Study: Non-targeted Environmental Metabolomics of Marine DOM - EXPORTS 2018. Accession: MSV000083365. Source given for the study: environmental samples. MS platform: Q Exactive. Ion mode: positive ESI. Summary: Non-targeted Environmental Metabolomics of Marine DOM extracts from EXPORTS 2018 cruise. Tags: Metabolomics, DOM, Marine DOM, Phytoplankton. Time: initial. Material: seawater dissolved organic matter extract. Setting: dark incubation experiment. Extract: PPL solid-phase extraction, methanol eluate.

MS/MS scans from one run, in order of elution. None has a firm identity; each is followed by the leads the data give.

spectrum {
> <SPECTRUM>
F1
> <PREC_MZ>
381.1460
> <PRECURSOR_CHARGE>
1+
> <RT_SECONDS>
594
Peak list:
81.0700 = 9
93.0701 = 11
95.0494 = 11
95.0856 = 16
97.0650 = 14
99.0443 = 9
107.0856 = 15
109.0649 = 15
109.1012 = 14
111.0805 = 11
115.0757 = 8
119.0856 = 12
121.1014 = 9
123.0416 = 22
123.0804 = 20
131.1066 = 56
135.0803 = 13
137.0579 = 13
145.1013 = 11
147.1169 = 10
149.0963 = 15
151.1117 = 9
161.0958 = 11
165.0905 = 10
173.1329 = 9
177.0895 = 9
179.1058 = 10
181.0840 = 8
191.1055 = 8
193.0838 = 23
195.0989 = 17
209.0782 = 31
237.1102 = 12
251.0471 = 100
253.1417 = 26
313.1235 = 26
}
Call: Low-mass fragments fit 173.1329 C13H17+, 161.0958 C11H13O+, 151.1117 C10H15O+, 149.0963 C10H13O+, 147.1169 C11H15+, 145.1013 C11H13+, 135.0803 C9H11O+, 131.1066 C7H15O2+, 121.1014 C9H13+, 119.0856 C9H11+, 115.0757 C6H11O2+, 111.0805 C7H11O+, 109.1012 C8H13+, 109.0649 C7H9O+, 107.0856 C8H11+, 99.0443 C5H7O2+, 97.0650 C6H9O+, 95.0856 C7H11+, 95.0494 C6H7O+, 93.0701 C7H9+, 81.0700 C6H9+. No confident formula. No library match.

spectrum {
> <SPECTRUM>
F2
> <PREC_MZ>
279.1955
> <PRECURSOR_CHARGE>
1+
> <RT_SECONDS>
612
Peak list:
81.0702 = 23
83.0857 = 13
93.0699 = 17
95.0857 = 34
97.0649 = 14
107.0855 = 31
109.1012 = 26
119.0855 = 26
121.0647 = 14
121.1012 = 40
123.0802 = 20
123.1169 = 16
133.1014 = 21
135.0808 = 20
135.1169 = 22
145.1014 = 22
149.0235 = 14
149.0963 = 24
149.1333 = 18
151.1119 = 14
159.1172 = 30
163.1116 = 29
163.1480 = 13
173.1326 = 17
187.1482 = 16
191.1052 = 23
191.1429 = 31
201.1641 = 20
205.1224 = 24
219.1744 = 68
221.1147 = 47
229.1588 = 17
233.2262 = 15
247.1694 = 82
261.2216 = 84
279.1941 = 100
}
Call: The ion is C17H27O3+. (p = 1.00).
Peak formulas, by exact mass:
- m/z 81.0702 C6H9+
- m/z 83.0857 C6H11+
- m/z 93.0699 C7H9+
- m/z 95.0857 C7H11+
- m/z 97.0649 C6H9O+
- m/z 107.0855 C8H11+
- m/z 109.1012 C8H13+
- m/z 119.0855 C9H11+
- m/z 121.0647 C8H9O+
- m/z 121.1012 C9H13+
- m/z 123.1169 C9H15+
- m/z 133.1014 C10H13+
- m/z 135.0808 C9H11O+
- m/z 135.1169 C10H15+
- m/z 145.1014 C11H13+
- m/z 149.0963 C10H13O+
- m/z 149.1333 C11H17+
- m/z 151.1119 C10H15O+
- m/z 159.1172 C12H15+
- m/z 163.1116 C11H15O+
- m/z 163.1480 C12H19+
- m/z 173.1326 C13H17+
- m/z 187.1482 C14H19+ (C3H8O3 lost)
- m/z 191.1429 C13H19O+ (C4H8O2 lost)
- m/z 201.1641 C15H21+ (C2H6O3 lost)
- m/z 205.1224 C13H17O2+ (C4H10O lost)
- m/z 219.1744 C15H23O+ (C2H4O2 lost)
- m/z 229.1588 C16H21O+ (CH6O2 lost)
- m/z 247.1694 C16H23O2+ (CH4O lost)
- m/z 279.1941 C17H27O3+ (precursor)

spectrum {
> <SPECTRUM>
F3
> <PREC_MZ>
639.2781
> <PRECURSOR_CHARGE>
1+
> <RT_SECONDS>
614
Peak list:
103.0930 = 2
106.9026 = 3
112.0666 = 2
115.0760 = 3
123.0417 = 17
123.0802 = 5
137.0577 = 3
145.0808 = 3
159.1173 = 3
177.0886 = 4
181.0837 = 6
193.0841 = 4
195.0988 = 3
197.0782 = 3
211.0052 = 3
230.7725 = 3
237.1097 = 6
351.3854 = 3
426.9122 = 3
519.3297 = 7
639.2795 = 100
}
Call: Best ion formula, uncertain: C33H44NaO11+. (p = 0.57).
Peak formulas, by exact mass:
- m/z 115.0760 C6H11O2+
- m/z 123.0417 C5H8NaO2+
- m/z 137.0577 C6H10NaO2+
- m/z 159.1173 C12H15+
- m/z 177.0886 C9H14NaO2+
- m/z 181.0837 C8H14NaO3+
- m/z 193.0841 C9H14NaO3+
- m/z 195.0988 C9H16NaO3+
- m/z 197.0782 C8H14NaO4+
- m/z 211.0052 C3H8NaO9+
- m/z 237.1097 C11H18NaO4+
- m/z 639.2795 C33H44NaO11+ (precursor)

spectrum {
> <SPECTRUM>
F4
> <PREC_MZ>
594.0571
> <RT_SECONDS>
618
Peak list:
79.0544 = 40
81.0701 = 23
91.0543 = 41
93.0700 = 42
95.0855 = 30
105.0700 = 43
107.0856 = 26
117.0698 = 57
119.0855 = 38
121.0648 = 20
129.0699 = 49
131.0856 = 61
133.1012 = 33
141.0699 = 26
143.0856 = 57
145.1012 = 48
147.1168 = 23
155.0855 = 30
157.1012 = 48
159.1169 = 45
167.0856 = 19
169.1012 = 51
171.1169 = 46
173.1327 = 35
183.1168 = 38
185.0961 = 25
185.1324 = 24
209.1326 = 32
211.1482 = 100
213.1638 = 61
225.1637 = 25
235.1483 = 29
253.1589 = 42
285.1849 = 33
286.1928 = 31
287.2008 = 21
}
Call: Low-mass fragments fit 173.1327 C13H17+, 171.1169 C13H15+, 169.1012 C13H13+, 159.1169 C12H15+, 157.1012 C12H13+, 155.0855 C12H11+, 147.1168 C11H15+, 145.1012 C11H13+, 143.0856 C11H11+, 141.0699 C11H9+, 133.1012 C10H13+, 131.0856 C10H11+, 129.0699 C10H9+, 121.0648 C8H9O+, 119.0855 C9H11+, 117.0698 C9H9+, 107.0856 C8H11+, 105.0700 C8H9+, 95.0855 C7H11+, 93.0700 C7H9+, 91.0543 C7H7+, 81.0701 C6H9+, 79.0544 C6H7+. No confident formula. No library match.

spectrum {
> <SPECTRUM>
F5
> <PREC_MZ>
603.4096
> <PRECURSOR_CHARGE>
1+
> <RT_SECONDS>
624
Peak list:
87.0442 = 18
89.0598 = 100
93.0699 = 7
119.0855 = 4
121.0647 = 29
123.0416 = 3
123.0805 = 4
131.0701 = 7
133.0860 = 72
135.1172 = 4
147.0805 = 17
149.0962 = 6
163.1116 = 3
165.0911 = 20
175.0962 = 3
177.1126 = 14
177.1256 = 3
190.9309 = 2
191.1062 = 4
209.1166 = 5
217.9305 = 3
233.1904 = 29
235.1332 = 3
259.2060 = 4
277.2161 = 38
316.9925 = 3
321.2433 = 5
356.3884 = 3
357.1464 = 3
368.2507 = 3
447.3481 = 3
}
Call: Tentatively Igepal CA, CC(C)(C)CC(C)(C)c1ccc(OCCOCCOCCOCCOCCOCCOCCOCCOCCO)cc1 (C32H58O10, [M+H]+). (p = 0.56).
Structure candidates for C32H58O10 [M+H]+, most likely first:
- Igepal CA, CC(C)(C)CC(C)(C)c1ccc(OCCOCCOCCOCCOCCOCCOCCOCCOCCO)cc1: 0.56
- none of these: 0.44
Peak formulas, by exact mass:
- m/z 87.0442 C4H7O2+
- m/z 89.0598 C4H9O2+
- m/z 93.0699 C7H9+
- m/z 121.0647 C8H9O+
- m/z 131.0701 C6H11O3+
- m/z 133.0860 C6H13O3+
- m/z 147.0805 C10H11O+
- m/z 149.0962 C10H13O+
- m/z 165.0911 C10H13O2+
- m/z 177.1126 C8H17O4+
- m/z 209.1166 C12H17O3+
- m/z 233.1904 C16H25O+
- m/z 259.2060 C18H27O+
- m/z 277.2161 C18H29O2+
- m/z 321.2433 C20H33O3+

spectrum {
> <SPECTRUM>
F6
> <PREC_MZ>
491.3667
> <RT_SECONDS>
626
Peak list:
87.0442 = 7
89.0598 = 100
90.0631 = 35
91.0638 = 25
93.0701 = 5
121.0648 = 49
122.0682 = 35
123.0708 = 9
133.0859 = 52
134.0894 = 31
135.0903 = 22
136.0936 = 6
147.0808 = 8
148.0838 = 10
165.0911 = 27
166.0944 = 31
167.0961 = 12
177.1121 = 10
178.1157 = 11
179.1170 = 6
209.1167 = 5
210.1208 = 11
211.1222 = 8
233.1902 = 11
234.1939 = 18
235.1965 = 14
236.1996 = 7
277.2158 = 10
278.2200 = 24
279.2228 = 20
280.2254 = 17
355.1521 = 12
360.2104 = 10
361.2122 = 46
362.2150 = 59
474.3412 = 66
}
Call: Mass differences fit NH3 to 474.3412. Low-mass fragments fit 133.0859 C6H13O3+, 121.0648 C8H9O+, 93.0701 C7H9+, 89.0598 C4H9O2+, 87.0442 C4H7O2+. No confident formula. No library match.

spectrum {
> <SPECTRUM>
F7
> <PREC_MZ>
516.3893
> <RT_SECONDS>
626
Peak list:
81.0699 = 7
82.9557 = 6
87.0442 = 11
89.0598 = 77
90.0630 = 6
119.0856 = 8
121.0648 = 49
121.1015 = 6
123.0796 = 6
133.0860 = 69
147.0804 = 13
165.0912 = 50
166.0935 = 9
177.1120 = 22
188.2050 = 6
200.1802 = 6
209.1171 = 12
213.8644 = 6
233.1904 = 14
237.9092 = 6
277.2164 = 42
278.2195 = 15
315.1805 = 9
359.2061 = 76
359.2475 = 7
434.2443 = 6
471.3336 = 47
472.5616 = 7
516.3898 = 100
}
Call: Likely formula C28H50O7 ([M+NH4]+, ion C28H54NO7+). (p = 0.90).
Peak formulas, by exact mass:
- m/z 81.0699 C6H9+
- m/z 87.0442 C4H7O2+
- m/z 119.0856 C9H11+
- m/z 121.0648 C8H9O+
- m/z 121.1015 C9H13+
- m/z 147.0804 C10H11O+
- m/z 165.0912 C10H13O2+
- m/z 209.1171 C12H17O3+
- m/z 233.1904 C16H25O+
- m/z 277.2164 C18H29O2+
- m/z 315.1805 C16H27O6+
- m/z 359.2061 C18H31O7+
- m/z 516.3898 C28H54NO7+ (precursor)

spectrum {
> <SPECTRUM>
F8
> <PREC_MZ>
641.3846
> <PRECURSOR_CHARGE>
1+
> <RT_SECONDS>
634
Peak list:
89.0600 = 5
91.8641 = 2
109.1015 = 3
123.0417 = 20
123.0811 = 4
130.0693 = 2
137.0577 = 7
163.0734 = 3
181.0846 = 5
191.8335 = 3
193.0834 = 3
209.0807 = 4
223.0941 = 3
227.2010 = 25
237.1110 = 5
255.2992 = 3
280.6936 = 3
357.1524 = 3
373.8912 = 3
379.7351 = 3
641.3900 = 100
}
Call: Low-mass fragments fit 109.1015 C8H13+, 89.0600 C4H9O2+. No confident formula. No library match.

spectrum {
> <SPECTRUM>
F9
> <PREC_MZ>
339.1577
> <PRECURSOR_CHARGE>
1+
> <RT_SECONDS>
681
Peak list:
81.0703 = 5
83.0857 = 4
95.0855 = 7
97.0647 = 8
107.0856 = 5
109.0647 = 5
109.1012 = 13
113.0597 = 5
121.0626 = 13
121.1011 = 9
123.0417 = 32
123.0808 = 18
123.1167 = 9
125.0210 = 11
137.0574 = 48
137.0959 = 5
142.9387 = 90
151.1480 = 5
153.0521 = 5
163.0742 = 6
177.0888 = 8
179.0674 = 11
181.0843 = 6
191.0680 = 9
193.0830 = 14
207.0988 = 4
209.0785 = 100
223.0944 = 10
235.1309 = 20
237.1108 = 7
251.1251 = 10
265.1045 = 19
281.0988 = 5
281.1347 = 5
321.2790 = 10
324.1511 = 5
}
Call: Low-mass fragments fit 151.1480 C11H19+, 137.0959 C9H13O+, 123.1167 C9H15+, 121.1011 C9H13+, 113.0597 C6H9O2+, 109.1012 C8H13+, 97.0647 C6H9O+, 95.0855 C7H11+. No confident formula. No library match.

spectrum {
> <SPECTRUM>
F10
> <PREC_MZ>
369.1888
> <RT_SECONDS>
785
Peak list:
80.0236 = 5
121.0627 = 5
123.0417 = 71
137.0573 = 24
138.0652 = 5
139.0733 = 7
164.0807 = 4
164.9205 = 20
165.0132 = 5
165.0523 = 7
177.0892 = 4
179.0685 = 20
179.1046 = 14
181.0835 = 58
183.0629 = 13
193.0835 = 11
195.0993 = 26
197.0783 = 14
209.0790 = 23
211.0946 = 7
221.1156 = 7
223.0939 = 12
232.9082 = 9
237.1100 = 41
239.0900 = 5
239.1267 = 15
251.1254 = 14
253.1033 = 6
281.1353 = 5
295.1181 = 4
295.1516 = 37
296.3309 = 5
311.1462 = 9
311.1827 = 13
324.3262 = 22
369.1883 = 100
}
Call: Likely formula C17H30O7 ([M+Na]+, ion C17H30NaO7+). (p = 0.82).
Peak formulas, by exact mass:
- m/z 121.0627 C6H10NaO+
- m/z 123.0417 C5H8NaO2+
- m/z 137.0573 C6H10NaO2+
- m/z 139.0733 C6H12NaO2+
- m/z 165.0523 C7H10NaO3+
- m/z 177.0892 C9H14NaO2+
- m/z 179.0685 C8H12NaO3+
- m/z 179.1046 C9H16NaO2+
- m/z 181.0835 C8H14NaO3+
- m/z 183.0629 C7H12NaO4+
- m/z 193.0835 C9H14NaO3+
- m/z 195.0993 C9H16NaO3+
- m/z 197.0783 C8H14NaO4+
- m/z 209.0790 C9H14NaO4+
- m/z 211.0946 C9H16NaO4+
- m/z 221.1156 C11H18NaO3+
- m/z 223.0939 C10H16NaO4+
- m/z 237.1100 C11H18NaO4+
- m/z 239.0900 C10H16NaO5+
- m/z 251.1254 C12H20NaO4+
- m/z 281.1353 C13H22NaO5+ (C4H8O2 lost)
- m/z 295.1516 C14H24NaO5+ (C3H6O2 lost)
- m/z 311.1462 C14H24NaO6+ (C3H6O lost)
- m/z 311.1827 C15H28NaO5+ (C2H2O2 lost)
- m/z 369.1883 C17H30NaO7+ (precursor)
